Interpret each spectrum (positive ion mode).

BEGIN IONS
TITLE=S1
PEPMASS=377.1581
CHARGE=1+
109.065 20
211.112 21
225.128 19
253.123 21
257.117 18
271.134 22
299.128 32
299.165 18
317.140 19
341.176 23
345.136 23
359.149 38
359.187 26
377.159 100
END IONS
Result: Ion formula C20H25O7+; adduct and structure open. This scan alone may not settle the call. RT = 4.0 min.
Peaks: 109.065: C7H9O+; 211.112: C15H15O+; 225.128: C16H17O+; 253.123: C17H17O2+; 257.117: C16H17O3+; 271.134: C17H19O3+; 299.128: C18H19O4+ loss of C2H6O3; 299.165: C19H23O3+ loss of CH2O4; 317.140: C18H21O5+ loss of C2H4O2; 345.136: C19H21O6+ loss of CH4O; 359.149: C20H23O6+ loss of H2O; 377.159: C20H25O7+ precursor

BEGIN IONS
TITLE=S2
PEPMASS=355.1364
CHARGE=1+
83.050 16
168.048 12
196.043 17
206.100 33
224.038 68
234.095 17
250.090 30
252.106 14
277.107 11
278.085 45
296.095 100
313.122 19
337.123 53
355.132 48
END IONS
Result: Probably not a sample metabolite as such: calcium adduct ion, CaC15H27N2O3S+. RT = 3.9 min

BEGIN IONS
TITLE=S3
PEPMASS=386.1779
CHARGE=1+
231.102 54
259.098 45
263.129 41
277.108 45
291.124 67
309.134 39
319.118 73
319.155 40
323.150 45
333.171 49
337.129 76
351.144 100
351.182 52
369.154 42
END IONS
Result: Tentative composition C16H29NNaO8+. This ion alone may not settle the call. RT = 4.1 min.
Peaks: 231.102: C14H15O3+; 259.098: C15H15O4+; 263.129: C15H19O4+; 277.108: C15H17O5+; 291.124: C16H19O5+ loss of H10NNaO3; 369.154: C16H26NaO8+ loss of NH3

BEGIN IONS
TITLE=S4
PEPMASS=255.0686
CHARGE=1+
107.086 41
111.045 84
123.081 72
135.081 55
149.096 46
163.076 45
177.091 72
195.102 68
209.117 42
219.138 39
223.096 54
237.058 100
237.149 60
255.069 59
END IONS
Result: Tentative composition C12H15O4S+. RT = 3.9 min.
Peaks: 107.086: C8H11+; 111.045: C6H7O2+; 123.081: C8H11O+; 135.081: C9H11O+; 149.096: C10H13O+; 163.076: C10H11O2+ loss of C2H4O2S; 177.091: C11H13O2+ loss of CH2O2S; 195.102: C11H15O3+ loss of COS; 223.096: C12H15O4+ loss of S; 237.058: C12H13O3S+ loss of H2O; 255.069: C12H15O4S+ precursor

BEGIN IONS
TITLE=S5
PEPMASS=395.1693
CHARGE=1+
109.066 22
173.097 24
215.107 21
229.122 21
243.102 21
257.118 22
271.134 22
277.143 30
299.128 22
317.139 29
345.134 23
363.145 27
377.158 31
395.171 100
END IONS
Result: Tentative composition C20H27O8+. RT = 4.1 min.
Peaks: 109.066: C7H9O+; 173.097: C12H13O+; 215.107: C14H15O2+; 229.122: C15H17O2+; 243.102: C15H15O3+; 257.118: C16H17O3+; 271.134: C17H19O3+; 299.128: C18H19O4+ loss of C2H8O4; 317.139: C18H21O5+ loss of C2H6O3; 345.134: C19H21O6+ loss of CH6O2; 363.145: C19H23O7+ loss of CH4O; 395.171: C20H27O8+ precursor

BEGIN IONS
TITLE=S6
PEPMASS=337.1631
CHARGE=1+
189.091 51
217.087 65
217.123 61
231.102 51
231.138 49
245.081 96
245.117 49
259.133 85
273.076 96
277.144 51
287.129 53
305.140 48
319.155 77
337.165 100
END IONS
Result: Ion formula C18H25O6+; adduct and structure open. This scan alone may not settle the call. RT = 4.2 min.
Peaks: 189.091: C12H13O2+; 217.087: C13H13O3+; 217.123: C14H17O2+; 231.102: C14H15O3+; 231.138: C15H19O2+; 245.117: C15H17O3+ loss of C3H8O3; 259.133: C16H19O3+ loss of C2H6O3; 277.144: C16H21O4+ loss of C2H4O2; 287.129: C17H19O4+ loss of CH6O2; 305.140: C17H21O5+ loss of CH4O; 319.155: C18H23O5+ loss of H2O; 337.165: C18H25O6+ precursor

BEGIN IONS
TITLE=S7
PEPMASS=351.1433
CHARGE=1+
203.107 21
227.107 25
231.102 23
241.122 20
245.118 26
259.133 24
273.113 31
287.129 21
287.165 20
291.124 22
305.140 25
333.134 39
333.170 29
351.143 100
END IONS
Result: Ion C18H23O7+, likely [M+H]+ of C18H22O7; structure open. RT = 3.8 min.
Peaks: 203.107: C13H15O2+; 227.107: C15H15O2+; 231.102: C14H15O3+; 241.122: C16H17O2+; 245.118: C15H17O3+; 259.133: C16H19O3+ loss of C2H4O4; 273.113: C16H17O4+ loss of C2H6O3; 287.129: C17H19O4+ loss of CH2O2 + H2O; 291.124: C16H19O5+ loss of C2H4O2; 305.140: C17H21O5+ loss of CH2O2; 333.134: C18H21O6+ loss of H2O; 351.143: C18H23O7+ precursor

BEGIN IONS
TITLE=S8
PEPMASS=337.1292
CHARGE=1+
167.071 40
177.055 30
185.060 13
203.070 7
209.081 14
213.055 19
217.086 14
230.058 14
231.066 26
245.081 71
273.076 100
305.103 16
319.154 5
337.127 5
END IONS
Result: Ion C17H21O7+, likely [M+H]+ of C17H20O7; structure open. RT = 4.1 min.
Peaks: 167.071: C9H11O3+; 177.055: C10H9O3+; 185.060: C12H9O2+; 203.070: C12H11O3+; 209.081: C11H13O4+; 217.086: C13H13O3+; 230.058: C13H10O4+•; 231.066: C13H11O4+; 245.081: C14H13O4+ loss of C3H8O3; 273.076: C15H13O5+ loss of C2H8O2; 305.103: C16H17O6+ loss of CH4O; 337.127: C17H21O7+ precursor

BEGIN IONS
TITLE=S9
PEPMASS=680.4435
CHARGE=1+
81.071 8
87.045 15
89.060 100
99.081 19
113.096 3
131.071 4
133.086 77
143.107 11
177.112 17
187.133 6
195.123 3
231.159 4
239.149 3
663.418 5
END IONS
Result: [M+NH4]+ of C30H62O15; a weak lead is OCCOCCOCCOCCOCCOCCOCCCCOCCOCCOCCOCCOCCOCCOCCO or something close to it. Likely class: Organooxygen compounds. RT = 3.6 min.
Peaks: 81.071: C6H9+; 87.045: C4H7O2+; 89.060: C4H9O2+; 99.081: C6H11O+; 131.071: C6H11O3+; 133.086: C6H13O3+; 143.107: C8H15O2+; 177.112: C8H17O4+; 187.133: C10H19O3+; 663.418: C30H63O15+ loss of NH3
Ranked candidates for C30H62O15 [M+NH4]+: 0.30 CCOCCOCCOCCOCCOCCOCCOCCOCCOCCOCCOCCOCCOCCOCCO; 0.17 OCCOCCOCCOCCOCCOCCOCCCCOCCOCCOCCOCCOCCOCCOCCO; 0.53 none of these

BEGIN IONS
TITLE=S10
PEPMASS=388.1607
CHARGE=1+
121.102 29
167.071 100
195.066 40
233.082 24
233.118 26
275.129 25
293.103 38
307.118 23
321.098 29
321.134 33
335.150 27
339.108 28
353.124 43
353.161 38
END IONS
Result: Ion C17H26NO9+, likely [M+NH4]+ of C17H22O9; structure open. This scan alone may not settle the call. RT = 3.8 min.
Peaks: 121.102: C9H13+; 167.071: C9H11O3+; 195.066: C10H11O4+; 233.118: C14H17O3+; 275.129: C16H19O4+; 293.103: C15H17O6+ loss of C2H9NO3; 307.118: C16H19O6+ loss of CH7NO3; 321.098: C16H17O7+ loss of CH9NO2; 339.108: C16H19O8+ loss of CH7NO; 353.124: C17H21O8+ loss of H2O + NH3

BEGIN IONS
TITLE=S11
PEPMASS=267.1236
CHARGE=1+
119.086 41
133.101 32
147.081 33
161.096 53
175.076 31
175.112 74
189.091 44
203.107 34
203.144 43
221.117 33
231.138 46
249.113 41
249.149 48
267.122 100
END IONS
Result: Losses from the precursor: H2O to 249.113. By mass alone: 133.101 C10H13+, 119.086 C9H11+. RT = 3.7 min

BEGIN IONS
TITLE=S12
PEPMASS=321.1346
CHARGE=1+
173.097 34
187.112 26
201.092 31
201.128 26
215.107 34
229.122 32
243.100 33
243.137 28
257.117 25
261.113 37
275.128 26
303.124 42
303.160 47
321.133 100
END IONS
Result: Tentative composition C17H21O6+. This scan alone may not settle the call. RT = 3.9 min.
Peaks: 173.097: C12H13O+; 187.112: C13H15O+; 201.092: C13H13O2+; 201.128: C14H17O+; 215.107: C14H15O2+; 257.117: C16H17O3+ loss of CH2O2 + H2O; 261.113: C15H17O4+ loss of C2H4O2; 275.128: C16H19O4+ loss of CH2O2; 303.124: C17H19O5+ loss of H2O; 321.133: C17H21O6+ precursor

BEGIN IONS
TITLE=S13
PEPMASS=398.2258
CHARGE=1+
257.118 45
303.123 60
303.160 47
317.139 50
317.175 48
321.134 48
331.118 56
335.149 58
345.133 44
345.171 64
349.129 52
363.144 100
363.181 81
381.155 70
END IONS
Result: Not annotated. RT = 3.9 min

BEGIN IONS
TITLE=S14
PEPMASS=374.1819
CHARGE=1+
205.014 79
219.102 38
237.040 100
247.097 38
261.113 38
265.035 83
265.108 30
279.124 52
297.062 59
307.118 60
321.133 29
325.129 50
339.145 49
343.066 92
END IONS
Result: Ion C17H28NO8+, likely [M+NH4]+ of C17H24O8; structure open. RT = 4.0 min.
Peaks: 247.097: C14H15O4+; 261.113: C15H17O4+; 265.108: C14H17O5+; 279.124: C15H19O5+ loss of C2H9NO3; 307.118: C16H19O6+ loss of CH9NO2; 321.133: C17H21O6+ loss of 2 H2O + NH3; 325.129: C16H21O7+ loss of CH7NO; 339.145: C17H23O7+ loss of H2O + NH3

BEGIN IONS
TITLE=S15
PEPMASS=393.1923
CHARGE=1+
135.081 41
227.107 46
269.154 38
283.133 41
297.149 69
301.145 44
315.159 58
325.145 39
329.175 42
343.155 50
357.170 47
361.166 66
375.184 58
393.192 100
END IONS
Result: Ion C21H29O7+, likely [M+H]+ of C21H28O7; structure open. RT = 4.1 min.
Peaks: 135.081: C9H11O+; 227.107: C15H15O2+; 269.154: C18H21O2+; 283.133: C18H19O3+; 297.149: C19H21O3+ loss of C2H8O4; 301.145: C18H21O4+ loss of C3H8O3; 315.159: C19H23O4+ loss of C2H6O3; 325.145: C20H21O4+ loss of CH8O3; 329.175: C20H25O4+ loss of CH2O2 + H2O; 343.155: C20H23O5+ loss of CH6O2; 357.170: C21H25O5+ loss of 2 H2O; 361.166: C20H25O6+ loss of CH4O; 375.184: C21H27O6+ loss of H2O; 393.192: C21H29O7+ precursor

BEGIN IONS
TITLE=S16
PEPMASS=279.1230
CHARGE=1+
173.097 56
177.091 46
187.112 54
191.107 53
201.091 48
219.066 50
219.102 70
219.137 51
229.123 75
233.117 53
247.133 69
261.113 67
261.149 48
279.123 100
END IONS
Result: Ion formula C15H19O5+; adduct and structure open. RT = 3.9 min.
Peaks: 173.097: C12H13O+; 177.091: C11H13O2+; 187.112: C13H15O+ loss of C2H4O4; 191.107: C12H15O2+ loss of C3H4O3; 201.091: C13H13O2+ loss of C2H6O3; 219.066: C12H11O4+ loss of C3H8O; 219.102: C13H15O3+ loss of C2H4O2; 233.117: C14H17O3+ loss of CH2O2; 261.113: C15H17O4+ loss of H2O; 279.123: C15H19O5+ precursor

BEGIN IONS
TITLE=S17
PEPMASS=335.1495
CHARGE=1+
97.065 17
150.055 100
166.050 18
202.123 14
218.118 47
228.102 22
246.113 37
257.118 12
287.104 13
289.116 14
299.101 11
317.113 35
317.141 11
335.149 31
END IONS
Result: Probably not a sample metabolite as such: calcium adduct ion, CaC13H26N3O3Na+. RT = 3.8 min

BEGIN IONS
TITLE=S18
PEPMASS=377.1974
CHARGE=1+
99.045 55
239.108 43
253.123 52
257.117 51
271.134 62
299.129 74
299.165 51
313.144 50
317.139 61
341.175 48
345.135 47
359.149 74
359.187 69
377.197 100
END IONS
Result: Tentative composition C21H29O6+. RT = 4.1 min.
Peaks: 99.045: C5H7O2+; 271.134: C17H19O3+; 299.129: C18H19O4+ loss of C3H10O2; 299.165: C19H23O3+ loss of C2H6O3; 313.144: C19H21O4+ loss of C2H8O2; 317.139: C18H21O5+ loss of C3H8O; 341.175: C21H25O4+ loss of 2 H2O; 359.187: C21H27O5+ loss of H2O; 377.197: C21H29O6+ precursor
Ranked candidates for C21H28O6 [M+H]+: 0.20 picrasin B, COC1=C(C)C2CC(=O)OC3CC4C(C)CC(O)C(=O)C4(C)C(C1=O)C32C; 0.80 none of these

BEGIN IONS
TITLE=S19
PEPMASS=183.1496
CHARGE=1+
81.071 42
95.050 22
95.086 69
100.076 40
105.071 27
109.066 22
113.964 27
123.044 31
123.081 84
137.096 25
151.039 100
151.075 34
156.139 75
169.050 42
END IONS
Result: Ion C10H19N2O+, likely [M+H]+ of C10H18N2O; structure open. This scan alone may not settle the call. RT = 4.0 min.
Peaks: 81.071: C6H9+; 95.050: C6H7O+ loss of C4H12N2; 95.086: C7H11+ loss of C3H8N2O; 100.076: C5H10NO+ loss of C5H9N; 105.071: C8H9+ loss of C2H10N2O; 109.066: C7H9O+ loss of C3H10N2; 123.081: C8H11O+ loss of C2H8N2; 137.096: C9H13O+ loss of CH6N2; 156.139: C9H18NO+ loss of HCN

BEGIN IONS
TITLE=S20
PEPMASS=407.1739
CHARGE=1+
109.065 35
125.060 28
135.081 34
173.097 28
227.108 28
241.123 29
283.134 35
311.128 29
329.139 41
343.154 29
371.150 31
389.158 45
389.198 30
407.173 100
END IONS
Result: Tentative composition C22H23N4O4+. This scan alone may not settle the call. RT = 3.9 min.
Peaks: 109.065: C7H9O+; 125.060: C7H9O2+; 135.081: C9H11O+; 173.097: C12H13O+; 227.108: C15H15O2+; 241.123: C16H17O2+; 283.134: C18H19O3+; 343.154: C18H21N3O4+•; 407.173: C22H23N4O4+ precursor
Ranked candidates for C22H22N4O4 [M+H]+: 0.20 CCc1cc(-c2n[nH]c(CCC(=O)O)c2-c2nc3ccccc3n2C)c(O)cc1O; 0.80 none of these

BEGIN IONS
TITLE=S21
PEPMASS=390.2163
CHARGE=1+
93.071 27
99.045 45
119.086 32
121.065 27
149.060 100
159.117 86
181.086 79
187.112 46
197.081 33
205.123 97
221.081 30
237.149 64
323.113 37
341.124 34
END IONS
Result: By mass alone: 159.117 C12H15+, 119.086 C9H11+, 99.045 C5H7O2+, 93.071 C7H9+. RT = 4.1 min

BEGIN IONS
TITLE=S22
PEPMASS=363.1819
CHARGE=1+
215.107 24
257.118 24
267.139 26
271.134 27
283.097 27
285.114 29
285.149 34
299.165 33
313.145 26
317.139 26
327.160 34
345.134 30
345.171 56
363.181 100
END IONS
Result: Ion C20H27O6+, likely [M+H]+ of C20H26O6; structure open. RT = 4.0 min.
Peaks: 215.107: C14H15O2+; 257.118: C16H17O3+; 267.139: C18H19O2+ loss of C2H8O4; 271.134: C17H19O3+ loss of C3H8O3; 283.097: C17H15O4+ loss of C3H12O2; 285.114: C17H17O4+ loss of C3H10O2; 285.149: C18H21O3+ loss of C2H6O3; 299.165: C19H23O3+ loss of CH2O2 + H2O; 313.145: C19H21O4+ loss of CH6O2; 317.139: C18H21O5+ loss of C2H6O; 327.160: C20H23O4+ loss of 2 H2O; 345.171: C20H25O5+ loss of H2O; 363.181: C20H27O6+ precursor

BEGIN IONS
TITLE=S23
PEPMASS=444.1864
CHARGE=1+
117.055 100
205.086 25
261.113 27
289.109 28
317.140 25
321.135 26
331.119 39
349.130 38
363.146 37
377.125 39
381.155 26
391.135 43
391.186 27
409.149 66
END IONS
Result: Tentative composition C20H30NO10+. RT = 3.6 min.
Peaks: 117.055: C5H9O3+; 205.086: C12H13O3+; 261.113: C15H17O4+; 317.140: C18H21O5+; 321.135: C17H21O6+; 331.119: C18H19O6+; 349.130: C18H21O7+ loss of C2H9NO3; 363.146: C19H23O7+ loss of CH7NO3; 377.125: C19H21O8+ loss of CH9NO2; 381.155: C19H25O8+ loss of CH5NO2; 391.186: C17H29NO9+•; 409.149: C20H25O9+ loss of H2O + NH3

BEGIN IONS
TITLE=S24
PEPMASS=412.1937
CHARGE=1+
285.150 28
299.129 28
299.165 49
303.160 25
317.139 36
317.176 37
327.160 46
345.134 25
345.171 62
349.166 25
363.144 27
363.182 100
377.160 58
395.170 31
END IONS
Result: Losses from the precursor: NH3 to 395.170. RT = 4.2 min

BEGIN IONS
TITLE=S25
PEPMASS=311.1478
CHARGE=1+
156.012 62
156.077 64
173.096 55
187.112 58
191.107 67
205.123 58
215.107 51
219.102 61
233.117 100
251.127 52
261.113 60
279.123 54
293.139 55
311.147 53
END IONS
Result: Possibly a dimer of the ion at 156.077. Losses from the precursor: H2O to 293.139, CH4O to 279.123, C2H4O2 to 251.127. By mass alone: 156.077 C6H10N3O2+. RT = 4.1 min

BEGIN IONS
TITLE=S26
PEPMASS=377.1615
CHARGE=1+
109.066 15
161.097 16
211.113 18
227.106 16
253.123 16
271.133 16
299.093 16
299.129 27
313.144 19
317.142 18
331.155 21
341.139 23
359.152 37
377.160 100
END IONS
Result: Tentative composition C20H25O7+. RT = 3.7 min.
Peaks: 109.066: C7H9O+; 161.097: C11H13O+; 211.113: C15H15O+; 253.123: C17H17O2+; 271.133: C17H19O3+; 299.093: C17H15O5+ loss of C3H10O2; 299.129: C18H19O4+ loss of C2H6O3; 313.144: C19H21O4+ loss of CH2O2 + H2O; 331.155: C19H23O5+ loss of CH2O2; 341.139: C20H21O5+ loss of 2 H2O; 359.152: C20H23O6+ loss of H2O; 377.160: C20H25O7+ precursor
Ranked candidates for C20H24O7 [M+H]+: 0.14 Shinjudilactone, CC1=CC(=O)C(O)C2(C)C1CC1OC(=O)CC3C(C)C4(O)C(=O)OCC13C42; 0.86 none of these

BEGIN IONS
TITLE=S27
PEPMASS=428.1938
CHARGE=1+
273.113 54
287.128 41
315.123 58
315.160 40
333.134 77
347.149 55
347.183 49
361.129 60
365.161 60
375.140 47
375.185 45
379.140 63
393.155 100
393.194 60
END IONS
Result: Likely metal adduct ion. RT = 4.0 min

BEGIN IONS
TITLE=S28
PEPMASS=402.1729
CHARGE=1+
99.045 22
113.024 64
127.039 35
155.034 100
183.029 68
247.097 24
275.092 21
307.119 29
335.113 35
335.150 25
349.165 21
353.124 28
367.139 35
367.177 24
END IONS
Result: Tentative composition C16H29NNaO9+. This ion alone may not settle the call. RT = 3.9 min.
Peaks: 99.045: C5H7O2+; 113.024: C5H5O3+; 127.039: C6H7O3+; 155.034: C7H7O4+; 183.029: C8H7O5+; 247.097: C14H15O4+; 307.119: C16H19O6+ loss of H10NNaO3

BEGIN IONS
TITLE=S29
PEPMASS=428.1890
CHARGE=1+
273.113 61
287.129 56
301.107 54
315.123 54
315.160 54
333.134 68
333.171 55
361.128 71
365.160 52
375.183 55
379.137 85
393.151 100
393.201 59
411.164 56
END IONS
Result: Likely metal adduct ion. RT = 4.2 min

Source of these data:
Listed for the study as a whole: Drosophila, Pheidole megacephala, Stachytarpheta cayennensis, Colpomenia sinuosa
Instrument: Q Exactive
Preparation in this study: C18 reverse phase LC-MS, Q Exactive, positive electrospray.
Latitude and longitude as deposited: 21.63 N, 158.04 W
Method: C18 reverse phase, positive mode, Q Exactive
Material: seawater dissolved organic matter
Extract: methanol (100%)
Dataset: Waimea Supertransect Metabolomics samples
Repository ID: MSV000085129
